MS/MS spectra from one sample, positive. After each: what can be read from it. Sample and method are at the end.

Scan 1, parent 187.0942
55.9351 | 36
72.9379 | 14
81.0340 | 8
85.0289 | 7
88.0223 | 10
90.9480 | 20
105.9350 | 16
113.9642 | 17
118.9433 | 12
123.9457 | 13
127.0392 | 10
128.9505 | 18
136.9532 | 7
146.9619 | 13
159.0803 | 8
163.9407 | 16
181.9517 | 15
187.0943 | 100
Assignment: Low-mass fragments fit 127.0392 C6H7O3+. tR 94 s.

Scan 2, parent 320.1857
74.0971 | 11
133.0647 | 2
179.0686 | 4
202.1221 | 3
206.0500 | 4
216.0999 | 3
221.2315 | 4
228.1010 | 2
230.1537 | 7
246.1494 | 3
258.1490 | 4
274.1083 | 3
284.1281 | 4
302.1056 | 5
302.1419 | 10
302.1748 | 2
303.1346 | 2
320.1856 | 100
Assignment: Tentative composition C18H26NO4+. tR 94 s.

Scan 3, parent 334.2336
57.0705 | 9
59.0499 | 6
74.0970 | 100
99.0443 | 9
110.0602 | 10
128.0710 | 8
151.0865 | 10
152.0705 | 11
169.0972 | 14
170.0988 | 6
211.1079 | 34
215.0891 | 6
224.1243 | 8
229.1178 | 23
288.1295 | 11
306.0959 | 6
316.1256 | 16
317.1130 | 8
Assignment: Candidate ion formulas, none certain: C15H32N3O5+ (48% of fragment height). Low-mass fragments fit 128.0710 C6H10NO2+, 110.0602 C6H8NO+, 99.0443 C5H7O2+, 74.0970 C4H12N+, 57.0705 C4H9+. tR 94 s.

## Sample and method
Source given for the study: environmental samples
Mass spectrometer: Q Exactive HF
Preparation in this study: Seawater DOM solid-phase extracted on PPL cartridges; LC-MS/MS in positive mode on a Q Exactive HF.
Sample metadata: extract: PPL solid-phase extraction; method: LC-MS/MS positive mode, Q Exactive HF; setting: ocean cast 43; material: seawater dissolved organic matter
Data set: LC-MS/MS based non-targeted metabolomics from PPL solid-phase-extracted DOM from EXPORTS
